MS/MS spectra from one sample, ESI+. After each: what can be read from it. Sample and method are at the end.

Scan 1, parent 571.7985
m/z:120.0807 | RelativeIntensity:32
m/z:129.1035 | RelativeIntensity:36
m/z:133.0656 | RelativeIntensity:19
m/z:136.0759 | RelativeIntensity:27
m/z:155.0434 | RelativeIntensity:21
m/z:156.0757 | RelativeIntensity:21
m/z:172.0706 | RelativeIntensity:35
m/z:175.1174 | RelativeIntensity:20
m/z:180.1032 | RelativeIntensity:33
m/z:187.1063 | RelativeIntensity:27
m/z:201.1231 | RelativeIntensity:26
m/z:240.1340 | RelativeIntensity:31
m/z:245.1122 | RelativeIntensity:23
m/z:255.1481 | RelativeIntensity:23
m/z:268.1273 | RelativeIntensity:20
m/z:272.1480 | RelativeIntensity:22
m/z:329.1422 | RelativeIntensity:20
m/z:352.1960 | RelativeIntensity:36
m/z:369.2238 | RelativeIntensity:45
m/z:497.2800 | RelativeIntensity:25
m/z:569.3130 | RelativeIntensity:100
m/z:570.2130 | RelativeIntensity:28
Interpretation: Fragments with one fitting formula: 172.0706 C6H10N3O3+, 120.0807 C8H10N+. Often a marker: 120.0807 (phenylalanine immonium); isomers are possible. RT = 3.9 min

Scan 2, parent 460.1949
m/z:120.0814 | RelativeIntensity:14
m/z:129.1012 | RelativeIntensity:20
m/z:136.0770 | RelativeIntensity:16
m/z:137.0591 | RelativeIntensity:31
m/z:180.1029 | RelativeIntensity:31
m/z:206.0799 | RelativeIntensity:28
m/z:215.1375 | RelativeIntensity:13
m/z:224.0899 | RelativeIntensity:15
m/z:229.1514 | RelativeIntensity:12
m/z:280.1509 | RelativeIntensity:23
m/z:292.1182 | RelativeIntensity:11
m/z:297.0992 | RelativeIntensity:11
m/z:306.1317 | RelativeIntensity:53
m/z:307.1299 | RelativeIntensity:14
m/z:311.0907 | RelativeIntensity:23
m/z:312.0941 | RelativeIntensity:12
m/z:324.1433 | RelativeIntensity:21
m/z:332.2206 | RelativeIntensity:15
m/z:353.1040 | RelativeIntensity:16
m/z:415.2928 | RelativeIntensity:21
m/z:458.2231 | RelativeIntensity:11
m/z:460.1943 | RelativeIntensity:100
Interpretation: Fragments with one fitting formula: 120.0814 C8H10N+. Often a marker: 120.0814 (phenylalanine immonium); isomers are possible. RT = 3.8 min

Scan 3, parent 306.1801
m/z:109.0775 | RelativeIntensity:22
m/z:121.0751 | RelativeIntensity:31 | annotation:C7H9N2+
m/z:138.0909 | RelativeIntensity:27 | annotation:C8H12NO+
m/z:149.0717 | RelativeIntensity:64 | annotation:C8H9N2O+
m/z:159.0918 | RelativeIntensity:17 | annotation:C10H11N2+
m/z:167.0816 | RelativeIntensity:49 | annotation:C8H11N2O2+
m/z:173.1060 | RelativeIntensity:21
m/z:181.0964 | RelativeIntensity:23 | annotation:C9H13N2O2+
m/z:208.1316 | RelativeIntensity:17
m/z:229.1326 | RelativeIntensity:21 | annotation:C14H17N2O+ loss of C2H7NO2
m/z:232.1191 | RelativeIntensity:80 | annotation:C13H16N2O2+•
m/z:233.1239 | RelativeIntensity:22
m/z:243.1111 | RelativeIntensity:23
m/z:246.1339 | RelativeIntensity:20
m/z:247.1438 | RelativeIntensity:19 | annotation:C14H19N2O2+ loss of C2H5NO
m/z:260.1146 | RelativeIntensity:32 | annotation:C14H16N2O3+•
m/z:261.1227 | RelativeIntensity:30 | annotation:C14H17N2O3+ loss of C2H7N
m/z:261.1571 | RelativeIntensity:41
m/z:262.1642 | RelativeIntensity:28
m/z:271.1436 | RelativeIntensity:18 | annotation:C16H19N2O2+ loss of H2O + NH3
m/z:289.1523 | RelativeIntensity:100
m/z:306.1802 | RelativeIntensity:83 | annotation:C16H24N3O3+ precursor
Interpretation: C16H24N3O3+; most likely C16H23N3O3 as [M+H]+. No structure assigned. Confidence 0.80. RT = 3.7 min

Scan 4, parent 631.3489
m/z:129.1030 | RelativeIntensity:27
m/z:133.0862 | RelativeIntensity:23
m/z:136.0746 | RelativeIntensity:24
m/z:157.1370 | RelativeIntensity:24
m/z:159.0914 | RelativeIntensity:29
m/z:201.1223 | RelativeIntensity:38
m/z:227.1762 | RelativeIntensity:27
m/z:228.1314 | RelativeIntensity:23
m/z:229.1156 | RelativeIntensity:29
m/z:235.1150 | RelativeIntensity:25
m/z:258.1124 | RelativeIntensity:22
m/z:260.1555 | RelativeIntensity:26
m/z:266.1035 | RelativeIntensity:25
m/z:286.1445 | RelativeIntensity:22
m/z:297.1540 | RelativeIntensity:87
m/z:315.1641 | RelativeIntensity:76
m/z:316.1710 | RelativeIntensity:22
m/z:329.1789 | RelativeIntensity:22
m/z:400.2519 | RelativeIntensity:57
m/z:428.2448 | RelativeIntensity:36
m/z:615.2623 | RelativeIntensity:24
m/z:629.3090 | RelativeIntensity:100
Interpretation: Fragments with one fitting formula: 159.0914 C10H11N2+, 129.1030 C6H13N2O+. Often a marker: 159.0914 (tryptophan immonium); isomers are possible. RT = 3.9 min

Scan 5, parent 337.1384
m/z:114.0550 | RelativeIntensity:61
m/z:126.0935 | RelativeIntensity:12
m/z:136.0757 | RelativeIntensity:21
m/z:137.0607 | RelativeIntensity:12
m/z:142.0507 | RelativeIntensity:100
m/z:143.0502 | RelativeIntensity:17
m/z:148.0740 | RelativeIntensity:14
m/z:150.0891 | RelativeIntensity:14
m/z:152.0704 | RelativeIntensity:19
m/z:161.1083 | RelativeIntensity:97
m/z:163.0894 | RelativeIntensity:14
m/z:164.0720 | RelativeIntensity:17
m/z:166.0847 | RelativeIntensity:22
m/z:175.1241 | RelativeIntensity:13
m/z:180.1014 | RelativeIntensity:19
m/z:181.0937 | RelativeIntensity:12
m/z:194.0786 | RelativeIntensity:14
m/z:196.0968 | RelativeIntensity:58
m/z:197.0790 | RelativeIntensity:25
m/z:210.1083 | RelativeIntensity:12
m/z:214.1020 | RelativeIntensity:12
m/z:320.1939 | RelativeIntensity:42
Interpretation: Mass differences fit C6H8O6 to 161.1083. Fragments with one fitting formula: 142.0507 C6H8NO3+, 137.0607 C8H9O2+, 114.0550 C5H8NO2+. RT = 3.7 min

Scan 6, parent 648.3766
m/z:99.0457 | RelativeIntensity:34
m/z:111.0439 | RelativeIntensity:16 | annotation:C6H7O2+
m/z:129.1024 | RelativeIntensity:14
m/z:131.0710 | RelativeIntensity:16 | annotation:C6H11O3+
m/z:133.0857 | RelativeIntensity:100 | annotation:C6H13O3+
m/z:155.0703 | RelativeIntensity:41 | annotation:C8H11O3+
m/z:173.0791 | RelativeIntensity:15
m/z:175.0986 | RelativeIntensity:14 | annotation:C11H13NO+•
m/z:177.1113 | RelativeIntensity:56 | annotation:C8H17O4+
m/z:199.0968 | RelativeIntensity:20 | annotation:C10H15O4+
m/z:217.1036 | RelativeIntensity:15
m/z:235.1119 | RelativeIntensity:15 | annotation:C17H15O+
m/z:243.1207 | RelativeIntensity:15
m/z:261.1328 | RelativeIntensity:14 | annotation:C12H21O6+
m/z:287.1452 | RelativeIntensity:22
m/z:305.1578 | RelativeIntensity:17 | annotation:C14H25O7+
m/z:349.1823 | RelativeIntensity:15 | annotation:C26H23N+•
m/z:375.2007 | RelativeIntensity:18
m/z:393.2101 | RelativeIntensity:14
m/z:631.3483 | RelativeIntensity:69
m/z:632.3580 | RelativeIntensity:26
m/z:648.3789 | RelativeIntensity:15 | annotation:C28H58NO15+ precursor
Interpretation: C28H58NO15+; most likely C28H54O15 as [M+NH4]+. No structure assigned. Confidence 0.89. RT = 3.9 min.
Candidates for C28H54O15 [M+NH4]+, with the chance of each: OCCOCCOCCOCCOCCOCCOC1COC2C(OCCOCCOCCOCCOCCO)COC12 (in silico), p=8%; O=C(O)CCCCC(=O)OCCOCCOCCOCCOCCOCCOCCOCCOCCOCCOCCO, p=5%; other, p=87%

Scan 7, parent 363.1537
m/z:107.0505 | RelativeIntensity:14
m/z:120.0797 | RelativeIntensity:32 | annotation:C8H10N+
m/z:130.0647 | RelativeIntensity:15 | annotation:C9H8N+
m/z:136.0753 | RelativeIntensity:12 | annotation:C8H10NO+
m/z:152.0710 | RelativeIntensity:97 | annotation:C8H10NO2+
m/z:153.0716 | RelativeIntensity:10
m/z:166.0850 | RelativeIntensity:28
m/z:167.0742 | RelativeIntensity:10
m/z:168.0632 | RelativeIntensity:11
m/z:173.1268 | RelativeIntensity:10
m/z:194.0806 | RelativeIntensity:100 | annotation:C10H12NO3+
m/z:212.1054 | RelativeIntensity:12 | annotation:C11H16O4+•
m/z:256.0948 | RelativeIntensity:19 | annotation:C12H16O6+•
m/z:257.0945 | RelativeIntensity:11
m/z:263.1403 | RelativeIntensity:12 | annotation:C14H19N2O3+
m/z:275.1350 | RelativeIntensity:11
m/z:284.0907 | RelativeIntensity:30 | annotation:C16H14NO4+ loss of C2H9NO2
m/z:298.1006 | RelativeIntensity:18
m/z:303.1333 | RelativeIntensity:29 | annotation:C16H19N2O4+ loss of C2H4O2
m/z:326.0950 | RelativeIntensity:14
m/z:343.1263 | RelativeIntensity:20
m/z:361.1744 | RelativeIntensity:15
Interpretation: C18H23N2O6+; most likely C18H22N2O6 as [M+H]+. No structure assigned. Confidence 0.74. RT = 3.7 min

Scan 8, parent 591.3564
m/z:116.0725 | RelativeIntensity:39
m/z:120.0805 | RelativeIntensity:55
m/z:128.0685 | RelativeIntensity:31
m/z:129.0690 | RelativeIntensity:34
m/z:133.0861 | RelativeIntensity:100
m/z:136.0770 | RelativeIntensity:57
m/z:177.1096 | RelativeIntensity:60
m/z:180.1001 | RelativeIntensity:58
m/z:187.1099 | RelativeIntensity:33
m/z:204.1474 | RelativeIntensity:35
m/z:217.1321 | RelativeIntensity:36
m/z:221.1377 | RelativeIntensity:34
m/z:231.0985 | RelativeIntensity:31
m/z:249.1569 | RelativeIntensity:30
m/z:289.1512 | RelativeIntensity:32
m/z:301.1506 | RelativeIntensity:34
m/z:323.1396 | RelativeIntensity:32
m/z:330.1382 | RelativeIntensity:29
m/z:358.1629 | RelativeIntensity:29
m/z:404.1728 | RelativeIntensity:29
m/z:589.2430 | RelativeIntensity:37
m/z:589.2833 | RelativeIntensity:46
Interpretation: Fragments with one fitting formula: 120.0805 C8H10N+. Often a marker: 120.0805 (phenylalanine immonium); isomers are possible. RT = 3.9 min

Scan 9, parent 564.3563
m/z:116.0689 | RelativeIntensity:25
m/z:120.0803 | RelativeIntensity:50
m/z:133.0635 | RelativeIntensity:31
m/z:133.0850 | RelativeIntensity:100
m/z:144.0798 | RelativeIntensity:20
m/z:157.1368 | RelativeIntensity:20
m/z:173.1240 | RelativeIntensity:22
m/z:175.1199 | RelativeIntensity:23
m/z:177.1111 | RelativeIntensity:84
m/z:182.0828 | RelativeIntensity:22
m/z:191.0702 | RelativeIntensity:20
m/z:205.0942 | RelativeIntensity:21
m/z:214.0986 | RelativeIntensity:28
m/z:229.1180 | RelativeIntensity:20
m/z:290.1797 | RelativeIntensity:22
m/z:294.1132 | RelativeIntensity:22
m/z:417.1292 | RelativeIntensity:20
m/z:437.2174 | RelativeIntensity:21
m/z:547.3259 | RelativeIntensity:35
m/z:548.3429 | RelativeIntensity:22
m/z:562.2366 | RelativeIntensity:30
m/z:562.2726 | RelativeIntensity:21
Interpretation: Tentative composition C24H54NO13+. RT = 3.8 min

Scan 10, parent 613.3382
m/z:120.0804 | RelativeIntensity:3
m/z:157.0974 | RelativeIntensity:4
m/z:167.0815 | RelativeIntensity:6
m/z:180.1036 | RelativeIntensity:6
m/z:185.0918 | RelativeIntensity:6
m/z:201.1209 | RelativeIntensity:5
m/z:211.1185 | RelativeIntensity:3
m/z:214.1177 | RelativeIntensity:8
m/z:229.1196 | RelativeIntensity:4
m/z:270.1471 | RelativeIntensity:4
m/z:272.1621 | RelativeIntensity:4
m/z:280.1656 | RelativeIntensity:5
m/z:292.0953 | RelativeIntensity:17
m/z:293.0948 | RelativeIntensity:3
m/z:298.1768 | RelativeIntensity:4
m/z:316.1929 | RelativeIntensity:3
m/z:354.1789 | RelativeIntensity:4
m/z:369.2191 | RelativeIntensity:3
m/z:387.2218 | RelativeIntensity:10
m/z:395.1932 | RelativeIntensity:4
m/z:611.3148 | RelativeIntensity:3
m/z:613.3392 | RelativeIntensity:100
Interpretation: Fragments with one fitting formula: 120.0804 C8H10N+. Often a marker: 120.0804 (phenylalanine immonium); isomers are possible. RT = 4.0 min

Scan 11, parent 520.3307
m/z:110.0703 | RelativeIntensity:18
m/z:120.0816 | RelativeIntensity:14
m/z:129.1015 | RelativeIntensity:22
m/z:130.0868 | RelativeIntensity:20
m/z:133.0862 | RelativeIntensity:100 | annotation:C6H13O3+
m/z:136.0762 | RelativeIntensity:29
m/z:140.0687 | RelativeIntensity:21
m/z:145.1012 | RelativeIntensity:15 | annotation:C11H13+
m/z:159.0871 | RelativeIntensity:14
m/z:166.0873 | RelativeIntensity:14 | annotation:C9H12NO2+
m/z:177.1124 | RelativeIntensity:50 | annotation:C8H17O4+
m/z:180.0945 | RelativeIntensity:16 | annotation:C14H12+•
m/z:182.0801 | RelativeIntensity:15 | annotation:C9H12NO3+
m/z:201.1236 | RelativeIntensity:22
m/z:241.0938 | RelativeIntensity:14 | annotation:C11H15NO5+•
m/z:244.0978 | RelativeIntensity:14 | annotation:C14H14NO3+
m/z:250.1232 | RelativeIntensity:20 | annotation:C17H16NO+
m/z:300.1593 | RelativeIntensity:14
m/z:326.1511 | RelativeIntensity:13
m/z:461.3114 | RelativeIntensity:16
m/z:503.3033 | RelativeIntensity:27 | annotation:C22H47O12+ loss of NH3
m/z:518.2335 | RelativeIntensity:19
Interpretation: Tentative composition C22H50NO12+. Class: Organooxygen compounds. Confidence 0.75. RT = 3.6 min

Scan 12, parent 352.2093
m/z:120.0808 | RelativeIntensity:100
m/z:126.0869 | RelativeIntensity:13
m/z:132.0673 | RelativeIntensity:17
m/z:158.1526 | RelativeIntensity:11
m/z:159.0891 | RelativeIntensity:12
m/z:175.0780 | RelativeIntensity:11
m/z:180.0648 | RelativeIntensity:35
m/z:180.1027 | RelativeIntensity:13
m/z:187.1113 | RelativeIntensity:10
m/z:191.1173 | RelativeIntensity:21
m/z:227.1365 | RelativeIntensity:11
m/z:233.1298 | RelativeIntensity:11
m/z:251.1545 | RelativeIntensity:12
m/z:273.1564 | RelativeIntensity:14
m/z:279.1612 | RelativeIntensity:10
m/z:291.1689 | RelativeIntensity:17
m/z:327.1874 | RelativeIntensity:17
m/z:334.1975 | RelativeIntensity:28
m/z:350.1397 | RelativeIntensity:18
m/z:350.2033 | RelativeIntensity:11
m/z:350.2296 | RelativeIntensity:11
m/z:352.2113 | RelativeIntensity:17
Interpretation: Tentative composition C19H30NO5+. RT = 3.9 min

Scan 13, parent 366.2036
m/z:110.0707 | RelativeIntensity:19 | annotation:C5H8N3+
m/z:120.0803 | RelativeIntensity:70 | annotation:C8H10N+
m/z:123.0428 | RelativeIntensity:12 | annotation:C5H5N3O+•
m/z:133.0655 | RelativeIntensity:22 | annotation:C9H9O+
m/z:138.0942 | RelativeIntensity:14
m/z:144.0810 | RelativeIntensity:15 | annotation:C10H10N+
m/z:148.0759 | RelativeIntensity:17 | annotation:C9H10NO+
m/z:162.0921 | RelativeIntensity:23 | annotation:C10H12NO+
m/z:175.0434 | RelativeIntensity:11
m/z:178.1267 | RelativeIntensity:11
m/z:180.1041 | RelativeIntensity:13
m/z:181.0491 | RelativeIntensity:19 | annotation:C9H9O4+
m/z:185.1655 | RelativeIntensity:11 | annotation:C10H21N2O+
m/z:207.1131 | RelativeIntensity:100 | annotation:C11H15N2O2+
m/z:208.1143 | RelativeIntensity:18
m/z:211.0801 | RelativeIntensity:13
m/z:219.1146 | RelativeIntensity:11
m/z:243.1230 | RelativeIntensity:11 | annotation:C12H19O5+
m/z:303.1650 | RelativeIntensity:12
m/z:347.1599 | RelativeIntensity:21
m/z:364.1522 | RelativeIntensity:15
m/z:364.1968 | RelativeIntensity:12
Interpretation: Tentative composition C18H28N3O5+. This scan alone may not settle the call. Confidence 0.74. RT = 3.8 min.
Candidates for C18H27N3O5 [M+H]+, with the chance of each: CC(C)CC(NC(=O)C(Cc1ccccc1)NC(=O)C(O)CN)C(=O)O, p=4%; Ser-Phe-Leu, CC(C)CC(NC(=O)C(Cc1ccccc1)NC(=O)C(N)CO)C(=O)O, p=3%; Ser-Phe-Ile, CCC(C)C(NC(=O)C(Cc1ccccc1)NC(=O)C(N)CO)C(=O)O, p=3%; other, p=90%

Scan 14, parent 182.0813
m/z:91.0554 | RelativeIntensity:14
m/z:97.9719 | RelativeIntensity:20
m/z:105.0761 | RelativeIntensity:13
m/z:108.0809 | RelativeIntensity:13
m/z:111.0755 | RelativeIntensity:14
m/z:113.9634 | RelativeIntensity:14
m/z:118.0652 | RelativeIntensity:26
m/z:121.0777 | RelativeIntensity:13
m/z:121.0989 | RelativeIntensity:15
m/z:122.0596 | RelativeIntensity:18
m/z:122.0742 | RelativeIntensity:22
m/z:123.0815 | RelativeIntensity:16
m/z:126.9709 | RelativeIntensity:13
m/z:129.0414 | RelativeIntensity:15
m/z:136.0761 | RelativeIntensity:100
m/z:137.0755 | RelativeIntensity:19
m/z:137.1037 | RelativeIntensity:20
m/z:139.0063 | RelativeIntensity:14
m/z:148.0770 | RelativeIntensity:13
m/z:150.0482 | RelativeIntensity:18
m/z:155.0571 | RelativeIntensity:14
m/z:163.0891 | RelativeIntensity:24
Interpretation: Tentative composition C9H12NO3+. Some main peaks are unassigned, so the spectrum may be mixed. RT = 3.6 min

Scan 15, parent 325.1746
m/z:126.0913 | RelativeIntensity:4 | annotation:C7H12NO+
m/z:136.0762 | RelativeIntensity:44 | annotation:C8H10NO+
m/z:137.0790 | RelativeIntensity:3
m/z:164.0705 | RelativeIntensity:100 | annotation:C9H10NO2+
m/z:165.0730 | RelativeIntensity:10
m/z:182.0805 | RelativeIntensity:16 | annotation:C9H12NO3+
Interpretation: Tentative composition C16H25N2O5+. This spectrum alone may not be enough to confirm it. Confidence 0.72. RT = 3.6 min

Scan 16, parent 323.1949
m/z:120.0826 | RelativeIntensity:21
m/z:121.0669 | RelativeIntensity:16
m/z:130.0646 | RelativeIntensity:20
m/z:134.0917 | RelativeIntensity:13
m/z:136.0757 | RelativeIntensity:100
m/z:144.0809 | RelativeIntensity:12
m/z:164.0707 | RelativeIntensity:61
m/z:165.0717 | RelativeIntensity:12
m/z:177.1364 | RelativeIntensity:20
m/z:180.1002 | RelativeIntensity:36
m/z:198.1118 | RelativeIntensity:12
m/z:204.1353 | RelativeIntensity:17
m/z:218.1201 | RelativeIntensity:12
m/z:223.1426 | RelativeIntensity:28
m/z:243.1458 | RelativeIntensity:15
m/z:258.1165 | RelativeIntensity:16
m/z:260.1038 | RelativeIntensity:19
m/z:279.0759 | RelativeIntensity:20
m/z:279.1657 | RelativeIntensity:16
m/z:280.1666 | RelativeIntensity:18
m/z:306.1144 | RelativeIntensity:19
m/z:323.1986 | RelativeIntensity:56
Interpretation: Tentative composition C17H27N2O4+. RT = 3.8 min

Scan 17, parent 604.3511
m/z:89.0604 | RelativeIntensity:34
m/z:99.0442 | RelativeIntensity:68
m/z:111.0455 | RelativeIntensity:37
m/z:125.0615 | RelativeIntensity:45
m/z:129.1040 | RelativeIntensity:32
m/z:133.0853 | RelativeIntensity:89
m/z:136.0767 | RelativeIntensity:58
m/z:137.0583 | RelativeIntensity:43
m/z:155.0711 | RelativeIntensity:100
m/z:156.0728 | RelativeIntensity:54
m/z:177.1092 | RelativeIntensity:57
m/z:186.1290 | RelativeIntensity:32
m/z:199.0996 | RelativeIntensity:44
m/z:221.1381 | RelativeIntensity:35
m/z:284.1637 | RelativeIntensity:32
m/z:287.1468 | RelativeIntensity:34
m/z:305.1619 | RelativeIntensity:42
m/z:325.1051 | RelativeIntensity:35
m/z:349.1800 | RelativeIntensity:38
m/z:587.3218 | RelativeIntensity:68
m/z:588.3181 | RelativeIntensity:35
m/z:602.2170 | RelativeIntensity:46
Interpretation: Tentative composition C26H54NO14+. This scan alone may not settle the call. RT = 3.7 min

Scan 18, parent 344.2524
m/z:120.0798 | RelativeIntensity:11 | annotation:C8H10N+
m/z:132.1006 | RelativeIntensity:12
m/z:144.0778 | RelativeIntensity:11
m/z:160.0743 | RelativeIntensity:12
m/z:164.0700 | RelativeIntensity:12 | annotation:C9H10NO2+
m/z:168.0767 | RelativeIntensity:11 | annotation:C7H10N3O2+
m/z:184.1387 | RelativeIntensity:12
m/z:185.1638 | RelativeIntensity:100 | annotation:C10H21N2O+
m/z:186.1681 | RelativeIntensity:14
m/z:187.0852 | RelativeIntensity:11
m/z:187.1431 | RelativeIntensity:10 | annotation:C9H19N2O2+
m/z:199.1778 | RelativeIntensity:24
m/z:206.0818 | RelativeIntensity:11
m/z:215.1027 | RelativeIntensity:10 | annotation:C9H15N2O4+
m/z:231.1692 | RelativeIntensity:16 | annotation:C11H23N2O3+
m/z:238.0882 | RelativeIntensity:12
m/z:245.1852 | RelativeIntensity:26 | annotation:C12H25N2O3+ loss of C5H9NO
m/z:256.1194 | RelativeIntensity:10
m/z:267.0698 | RelativeIntensity:10
m/z:282.1008 | RelativeIntensity:11
m/z:283.0581 | RelativeIntensity:10
m/z:298.1463 | RelativeIntensity:11
Interpretation: C17H34N3O4+; most likely C17H33N3O4 as [M+H]+. No structure assigned. Confidence 0.75. RT = 3.8 min.
Candidates for C17H33N3O4 [M+H]+, with the chance of each: Val-Ile-Ile, CCC(C)C(NC(=O)C(NC(=O)C(N)C(C)C)C(C)CC)C(=O)O, p=30%; Val-Leu-Ile, CCC(C)C(NC(=O)C(CC(C)C)NC(=O)C(N)C(C)C)C(=O)O, p=16%; Val-Ile-Leu, CCC(C)C(NC(=O)C(N)C(C)C)C(=O)NC(CC(C)C)C(=O)O, p=6%; Ile-Val-Ile, CCC(C)C(N)C(=O)NC(C(=O)NC(C(=O)O)C(C)CC)C(C)C, p=4%; other, p=44%

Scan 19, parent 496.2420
m/z:120.0823 | RelativeIntensity:8
m/z:147.0435 | RelativeIntensity:11 | annotation:C9H7O2+
m/z:149.0600 | RelativeIntensity:15 | annotation:C9H9O2+
m/z:161.0595 | RelativeIntensity:13 | annotation:C10H9O2+
m/z:164.0683 | RelativeIntensity:6
m/z:173.1286 | RelativeIntensity:7 | annotation:C8H17N2O2+
m/z:175.0393 | RelativeIntensity:39 | annotation:C10H7O3+
m/z:176.0427 | RelativeIntensity:6
m/z:191.0333 | RelativeIntensity:7 | annotation:C10H7O4+
m/z:283.0934 | RelativeIntensity:10 | annotation:C12H15N2O6+
m/z:309.0759 | RelativeIntensity:13 | annotation:C18H13O5+
m/z:325.1074 | RelativeIntensity:11 | annotation:C19H17O5+
m/z:350.0997 | RelativeIntensity:7
m/z:351.0844 | RelativeIntensity:14
m/z:382.1665 | RelativeIntensity:7 | annotation:C22H24NO5+
m/z:408.1430 | RelativeIntensity:100 | annotation:C23H22NO6+ loss of C4H12N2
m/z:409.1464 | RelativeIntensity:25
m/z:410.1509 | RelativeIntensity:7
m/z:478.2280 | RelativeIntensity:8
m/z:479.2172 | RelativeIntensity:17 | annotation:C27H31N2O6+ loss of NH3
m/z:494.2303 | RelativeIntensity:7
m/z:496.2422 | RelativeIntensity:93 | annotation:C27H34N3O6+ precursor
Interpretation: C27H34N3O6+; most likely C27H33N3O6 as [M+H]+. No structure assigned. Confidence 0.75. RT = 3.6 min.
Candidates for C27H33N3O6 [M+H]+, with the chance of each: COc1ccc2cc1Oc1cc(cc(OC)c1O)C=CC(=O)NCCCCNCCCNC(=O)C=C2, p=7%; COc1cc2cc(OC)c1C=CC(=O)NCCCCNCCCNC(=O)C=Cc1ccc(O)c(c1)O2, p=4%; COc1cc2ccc1Oc1cc(cc(OC)c1O)C=CC(=O)NCCCCNCCCNC(=O)C=C2 (in silico), p=4%; other, p=85%

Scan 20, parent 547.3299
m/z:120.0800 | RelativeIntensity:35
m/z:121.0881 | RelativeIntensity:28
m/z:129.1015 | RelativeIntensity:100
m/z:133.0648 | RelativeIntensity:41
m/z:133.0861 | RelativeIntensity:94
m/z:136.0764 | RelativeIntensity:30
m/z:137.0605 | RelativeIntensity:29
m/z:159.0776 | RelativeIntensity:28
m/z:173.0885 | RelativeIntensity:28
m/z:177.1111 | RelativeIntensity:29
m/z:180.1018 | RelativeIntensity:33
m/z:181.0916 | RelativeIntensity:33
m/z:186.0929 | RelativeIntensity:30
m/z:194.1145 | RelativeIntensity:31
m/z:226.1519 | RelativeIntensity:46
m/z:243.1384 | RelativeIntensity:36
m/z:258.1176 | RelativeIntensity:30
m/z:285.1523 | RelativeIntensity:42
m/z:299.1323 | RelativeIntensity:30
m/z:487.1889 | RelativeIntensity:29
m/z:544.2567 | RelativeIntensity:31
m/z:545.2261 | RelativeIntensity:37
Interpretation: Fragments with one fitting formula: 136.0764 C8H10NO+, 120.0800 C8H10N+. Often a marker: 136.0764 (tyrosine immonium), 120.0800 (phenylalanine immonium); isomers are possible. RT = 3.8 min

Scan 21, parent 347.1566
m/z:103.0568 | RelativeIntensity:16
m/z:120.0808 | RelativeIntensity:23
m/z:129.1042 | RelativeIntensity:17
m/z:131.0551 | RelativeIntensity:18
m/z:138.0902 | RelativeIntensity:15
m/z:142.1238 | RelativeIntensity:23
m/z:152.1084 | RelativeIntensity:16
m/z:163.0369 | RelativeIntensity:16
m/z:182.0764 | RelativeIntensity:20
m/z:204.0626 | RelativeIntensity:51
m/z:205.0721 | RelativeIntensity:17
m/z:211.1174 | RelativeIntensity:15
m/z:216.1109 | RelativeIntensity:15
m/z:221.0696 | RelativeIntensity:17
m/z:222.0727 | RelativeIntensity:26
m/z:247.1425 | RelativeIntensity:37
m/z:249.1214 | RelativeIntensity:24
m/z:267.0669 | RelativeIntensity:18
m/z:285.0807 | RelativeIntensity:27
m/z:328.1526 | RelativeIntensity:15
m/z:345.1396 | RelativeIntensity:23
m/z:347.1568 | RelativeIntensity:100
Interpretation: Fragments with one fitting formula: 120.0808 C8H10N+. Often a marker: 120.0808 (phenylalanine immonium); isomers are possible. RT = 3.7 min

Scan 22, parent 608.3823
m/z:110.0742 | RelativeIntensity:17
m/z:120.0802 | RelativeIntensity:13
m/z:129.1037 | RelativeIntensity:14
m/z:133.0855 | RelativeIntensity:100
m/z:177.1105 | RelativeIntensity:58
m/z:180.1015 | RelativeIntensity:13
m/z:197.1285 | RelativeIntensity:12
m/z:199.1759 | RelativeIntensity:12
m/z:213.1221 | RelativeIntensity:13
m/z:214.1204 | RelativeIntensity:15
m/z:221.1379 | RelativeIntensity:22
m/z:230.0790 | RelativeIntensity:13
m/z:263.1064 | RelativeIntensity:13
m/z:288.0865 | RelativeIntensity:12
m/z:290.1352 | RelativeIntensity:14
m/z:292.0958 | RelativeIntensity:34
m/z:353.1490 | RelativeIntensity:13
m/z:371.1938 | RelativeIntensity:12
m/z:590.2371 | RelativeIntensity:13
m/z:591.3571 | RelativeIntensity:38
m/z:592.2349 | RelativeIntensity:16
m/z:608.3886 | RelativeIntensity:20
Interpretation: C26H54O14, seen as [M+NH4]+; assigned to HO-PEG13-OH, OCCOCCOCCOCCOCCOCCOCCOCCOCCOCCOCCOCCOCCO. RT = 3.9 min

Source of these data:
Sample origin: Homo sapiens
Instrument: maXis
Material: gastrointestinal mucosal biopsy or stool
Method: aqueous extract, maXis
Study: Human dataset
Accession: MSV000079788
